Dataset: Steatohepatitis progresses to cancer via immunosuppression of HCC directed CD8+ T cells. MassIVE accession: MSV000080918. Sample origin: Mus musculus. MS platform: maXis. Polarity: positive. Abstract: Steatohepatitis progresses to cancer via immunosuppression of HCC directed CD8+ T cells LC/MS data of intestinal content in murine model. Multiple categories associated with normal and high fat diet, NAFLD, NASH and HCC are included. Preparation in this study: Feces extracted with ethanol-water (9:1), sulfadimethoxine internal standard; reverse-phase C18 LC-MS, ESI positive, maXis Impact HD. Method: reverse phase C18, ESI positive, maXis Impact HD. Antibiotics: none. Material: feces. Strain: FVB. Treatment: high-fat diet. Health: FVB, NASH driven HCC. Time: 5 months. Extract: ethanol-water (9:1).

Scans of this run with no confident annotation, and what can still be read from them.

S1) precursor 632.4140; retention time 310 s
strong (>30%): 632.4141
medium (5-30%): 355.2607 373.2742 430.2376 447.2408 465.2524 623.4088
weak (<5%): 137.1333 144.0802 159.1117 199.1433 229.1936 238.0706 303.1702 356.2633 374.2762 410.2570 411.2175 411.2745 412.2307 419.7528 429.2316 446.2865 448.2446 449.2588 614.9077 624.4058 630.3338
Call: By mass alone: 144.0802 C10H10N+, 137.1333 C10H17+.

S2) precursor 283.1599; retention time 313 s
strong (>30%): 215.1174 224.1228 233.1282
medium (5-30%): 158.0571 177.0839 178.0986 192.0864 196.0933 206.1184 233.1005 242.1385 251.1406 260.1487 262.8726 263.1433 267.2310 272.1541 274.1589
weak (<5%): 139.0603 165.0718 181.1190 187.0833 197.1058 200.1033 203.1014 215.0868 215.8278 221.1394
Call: Best ion formula, uncertain: C12H24N2NaO4+. This scan alone may not settle the call.

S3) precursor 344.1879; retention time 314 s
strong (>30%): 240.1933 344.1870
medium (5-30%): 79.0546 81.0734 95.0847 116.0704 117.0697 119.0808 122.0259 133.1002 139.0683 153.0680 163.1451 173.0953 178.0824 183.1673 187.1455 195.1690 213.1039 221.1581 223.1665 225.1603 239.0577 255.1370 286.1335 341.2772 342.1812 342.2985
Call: Best ion formula, uncertain: C17H30NO4S+. This scan alone may not settle the call.

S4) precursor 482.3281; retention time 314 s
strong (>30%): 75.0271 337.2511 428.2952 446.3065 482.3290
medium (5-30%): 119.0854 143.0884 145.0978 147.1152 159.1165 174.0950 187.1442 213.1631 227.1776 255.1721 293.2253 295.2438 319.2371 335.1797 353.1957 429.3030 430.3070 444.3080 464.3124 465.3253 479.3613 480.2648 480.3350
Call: Tentatively CSCCNC(=O)CCC(C)C1CCC2C3C(O)CC4CC(O)CCC4(C)C3CC(O)C12C or a related isomer (C27H47NO4S, [M+H]+). Likely class: Steroids and steroid derivatives. This scan alone may not settle the call.
Annotated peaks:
  75.0271 = C3H7S+
  119.0854 = C9H11+
  143.0884 = C8H15S+
  147.1152 = C11H15+
  159.1165 = C12H15+
  174.0950 = C8H16NOS+
  213.1631 = C16H21+
  227.1776 = C17H23+
  255.1721 = C18H23O+
  295.2438 = C19H35S+
  428.2952 = C27H42NOS+ (3 H2O lost)
  429.3030 = C24H45O4S+ (C3H3N lost)
  444.3080 = C24H46NO4S+ (C3H2 lost)
  446.3065 = C27H44NO2S+ (2 H2O lost)
  464.3124 = C27H46NO3S+ (H2O lost)
  482.3290 = C27H48NO4S+ (precursor)
Structure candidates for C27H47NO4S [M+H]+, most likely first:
  CSCCNC(=O)CCC(C)C1CCC2C3C(O)CC4CC(O)CCC4(C)C3CC(O)C12C: 0.37
  CSCCNC(=O)CCC(C)C1CCC2C3C(O)C(O)C4CC(O)CCC4(C)C3CCC12C: 0.11
  not listed: 0.52

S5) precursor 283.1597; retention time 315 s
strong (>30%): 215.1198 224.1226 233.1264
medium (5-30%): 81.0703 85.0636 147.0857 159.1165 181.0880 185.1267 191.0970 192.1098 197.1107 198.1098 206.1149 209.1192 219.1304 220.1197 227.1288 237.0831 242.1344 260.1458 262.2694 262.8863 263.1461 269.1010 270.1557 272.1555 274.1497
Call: Best ion formula, uncertain: C12H24N2NaO4+. This scan alone may not settle the call.
Annotated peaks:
  81.0703 = C6H9+
  85.0636 = C5H9O+
  224.1226 = C10H19NNaO3+ (C2H5NO lost)
  227.1288 = C12H19O4+ (H5N2Na lost)
  242.1344 = C10H21NNaO4+ (C2H3N lost)

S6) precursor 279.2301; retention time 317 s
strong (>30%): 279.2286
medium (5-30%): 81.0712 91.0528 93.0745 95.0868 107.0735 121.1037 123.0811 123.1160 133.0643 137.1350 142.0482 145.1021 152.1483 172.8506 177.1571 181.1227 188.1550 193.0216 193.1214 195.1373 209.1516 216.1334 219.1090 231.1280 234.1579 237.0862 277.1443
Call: Ion formula C18H31O2+; adduct and structure open. This scan alone may not settle the call.

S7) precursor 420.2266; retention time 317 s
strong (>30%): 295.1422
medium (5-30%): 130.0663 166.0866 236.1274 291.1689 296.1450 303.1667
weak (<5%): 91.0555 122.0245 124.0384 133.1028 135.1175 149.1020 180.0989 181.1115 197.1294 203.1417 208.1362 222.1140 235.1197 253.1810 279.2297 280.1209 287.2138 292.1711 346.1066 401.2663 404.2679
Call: Best ion formula, uncertain: C25H30N3O3+.
Annotated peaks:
  166.0866 = C9H12NO2+
  236.1274 = C13H18NO3+
  291.1689 = C16H23N2O3+
  295.1422 = C18H19N2O2+
  303.1667 = C17H23N2O3+

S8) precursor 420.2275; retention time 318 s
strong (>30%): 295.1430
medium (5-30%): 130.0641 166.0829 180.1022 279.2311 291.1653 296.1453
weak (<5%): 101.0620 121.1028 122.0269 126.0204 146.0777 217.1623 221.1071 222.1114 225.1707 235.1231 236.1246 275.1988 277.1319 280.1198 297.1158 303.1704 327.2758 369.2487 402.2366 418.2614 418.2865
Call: Best ion formula, uncertain: C25H30N3O3+.
Annotated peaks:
  130.0641 = C9H8N+
  180.1022 = C10H14NO2+
  235.1231 = C16H15N2+
  295.1430 = C18H19N2O2+

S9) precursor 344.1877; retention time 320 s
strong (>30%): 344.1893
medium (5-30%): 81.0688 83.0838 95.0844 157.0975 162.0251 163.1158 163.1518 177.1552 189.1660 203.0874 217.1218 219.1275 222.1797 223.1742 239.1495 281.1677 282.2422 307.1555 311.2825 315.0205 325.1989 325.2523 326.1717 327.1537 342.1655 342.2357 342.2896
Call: Best ion formula, uncertain: C17H30NO4S+. This scan alone may not settle the call.

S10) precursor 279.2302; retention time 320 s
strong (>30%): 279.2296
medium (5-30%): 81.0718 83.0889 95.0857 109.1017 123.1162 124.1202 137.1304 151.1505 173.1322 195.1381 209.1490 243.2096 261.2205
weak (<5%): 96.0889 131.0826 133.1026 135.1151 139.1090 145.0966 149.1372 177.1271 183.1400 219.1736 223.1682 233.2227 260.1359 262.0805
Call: Ion formula C18H31O2+; adduct and structure open.

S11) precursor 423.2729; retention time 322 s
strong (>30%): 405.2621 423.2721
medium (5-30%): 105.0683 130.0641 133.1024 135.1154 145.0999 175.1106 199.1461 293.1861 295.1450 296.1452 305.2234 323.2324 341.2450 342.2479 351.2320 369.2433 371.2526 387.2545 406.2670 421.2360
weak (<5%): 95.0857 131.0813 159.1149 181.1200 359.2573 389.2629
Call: Ion C24H39O6+, likely [M+H]+ of C24H38O6; structure open.
Annotated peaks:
  95.0857 = C7H11+
  105.0683 = C8H9+
  135.1154 = C10H15+
  145.0999 = C11H13+
  159.1149 = C12H15+
  175.1106 = C12H15O+
  181.1200 = C11H17O2+
  199.1461 = C15H19+
  293.1861 = C21H25O+
  305.2234 = C23H29+
  323.2324 = C23H31O+
  341.2450 = C23H33O2+ (CH6O4 lost)
  351.2320 = C24H31O2+ (H8O4 lost)
  359.2573 = C23H35O3+ (CH2O2 + H2O lost)
  369.2433 = C24H33O3+ (3 H2O lost)
  387.2545 = C24H35O4+ (2 H2O lost)
  405.2621 = C24H37O5+ (H2O lost)
  423.2721 = C24H39O6+ (precursor)

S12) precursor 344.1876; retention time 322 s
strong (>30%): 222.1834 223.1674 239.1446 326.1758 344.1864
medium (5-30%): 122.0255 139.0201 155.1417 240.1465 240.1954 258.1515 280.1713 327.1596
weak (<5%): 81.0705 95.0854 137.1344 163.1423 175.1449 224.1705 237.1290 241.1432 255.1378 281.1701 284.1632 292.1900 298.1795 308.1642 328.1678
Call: Ion C17H30NO4S+, likely [M+H]+ of C17H29NO4S; structure open.
Annotated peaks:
  95.0854 = C7H11+
  122.0255 = C3H8NO2S+
  139.0201 = C7H7OS+
  155.1417 = C10H19O+
  222.1834 = C14H24NO+
  223.1674 = C14H23O2+
  237.1290 = C14H21OS+
  239.1446 = C14H23OS+
  240.1954 = C14H26NO2+
  241.1432 = C13H21O4+
  255.1378 = C14H23O2S+ (C3H7NO2 lost)
  258.1515 = C13H24NO2S+ (C4H6O2 lost)
  280.1713 = C16H26NOS+ (CH2O2 + H2O lost)
  326.1758 = C17H28NO3S+ (H2O lost)
  327.1596 = C17H27O4S+ (NH3 lost)
  344.1864 = C17H30NO4S+ (precursor)

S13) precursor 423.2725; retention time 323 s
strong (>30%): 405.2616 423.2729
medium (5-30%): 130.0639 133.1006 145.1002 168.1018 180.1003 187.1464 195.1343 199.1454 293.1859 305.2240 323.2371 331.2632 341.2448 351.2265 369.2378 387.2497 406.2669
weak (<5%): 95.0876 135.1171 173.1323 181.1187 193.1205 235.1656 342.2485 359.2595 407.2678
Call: Ion C24H39O6+, likely [M+H]+ of C24H38O6; structure open.
Annotated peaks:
  133.1006 = C10H13+
  135.1171 = C10H15+
  145.1002 = C11H13+
  173.1323 = C13H17+
  187.1464 = C14H19+
  193.1205 = C12H17O2+
  199.1454 = C15H19+
  293.1859 = C21H25O+
  305.2240 = C23H29+
  323.2371 = C23H31O+
  331.2632 = C22H35O2+ (C2H4O4 lost)
  341.2448 = C23H33O2+ (CH6O4 lost)
  359.2595 = C23H35O3+ (CH2O2 + H2O lost)
  369.2378 = C24H33O3+ (3 H2O lost)
  387.2497 = C24H35O4+ (2 H2O lost)
  405.2616 = C24H37O5+ (H2O lost)
  423.2729 = C24H39O6+ (precursor)

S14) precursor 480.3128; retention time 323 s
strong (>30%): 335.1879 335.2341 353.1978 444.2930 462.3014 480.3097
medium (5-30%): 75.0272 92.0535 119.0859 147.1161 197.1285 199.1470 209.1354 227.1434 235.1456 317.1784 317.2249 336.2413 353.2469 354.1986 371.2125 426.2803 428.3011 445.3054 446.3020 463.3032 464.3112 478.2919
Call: Tentatively CSCCNC(=O)CCC(C)C1CCC2C3C(=O)CC4CC(O)CCC4(C)C3CC(O)C12C or a related isomer (C27H45NO4S, [M+H]+). Likely class: Steroids and steroid derivatives.
Annotated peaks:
  75.0272 = C3H7S+
  92.0535 = C3H10NS+
  119.0859 = C9H11+
  147.1161 = C11H15+
  199.1470 = C15H19+
  209.1354 = C13H21S+
  235.1456 = C18H19+
  317.1784 = C16H29O4S+
  317.2249 = C24H29+
  335.2341 = C24H31O+
  426.2803 = C27H40NOS+ (3 H2O lost)
  444.2930 = C27H42NO2S+ (2 H2O lost)
  462.3014 = C27H44NO3S+ (H2O lost)
  480.3097 = C27H46NO4S+ (precursor)
Structure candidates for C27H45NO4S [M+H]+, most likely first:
  CSCCNC(=O)CCC(C)C1CCC2C3C(=O)CC4CC(O)CCC4(C)C3CC(O)C12C: 0.42
  not listed: 0.58

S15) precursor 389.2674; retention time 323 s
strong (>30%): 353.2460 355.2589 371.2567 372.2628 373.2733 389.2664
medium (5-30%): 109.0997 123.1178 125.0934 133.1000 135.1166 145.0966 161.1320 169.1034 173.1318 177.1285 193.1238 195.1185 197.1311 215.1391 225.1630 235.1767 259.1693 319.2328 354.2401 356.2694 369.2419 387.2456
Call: Best ion formula, uncertain: C24H37O4+. Likely class: Steroids and steroid derivatives.
Annotated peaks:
  109.0997 = C8H13+
  123.1178 = C9H15+
  133.1000 = C10H13+
  135.1166 = C10H15+
  161.1320 = C12H17+
  173.1318 = C13H17+
  197.1311 = C15H17+
  225.1630 = C17H21+
  259.1693 = C17H23O2+
  353.2460 = C24H33O2+ (2 H2O lost)
  371.2567 = C24H35O3+ (H2O lost)
  389.2664 = C24H37O4+ (precursor)
Structure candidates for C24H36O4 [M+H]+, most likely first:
  3,12-Diketocholanic acid, CC(CCC(=O)O)C1CCC2C3CCC4CC(=O)CCC4(C)C3CC(=O)C12C: 0.10
  3,11-Dioxo-5beta-cholan-24-oic Acid, CC(CCC(=O)O)C1CCC2C3CCC4CC(=O)CCC4(C)C3C(=O)CC12C: 0.09
  not listed: 0.81
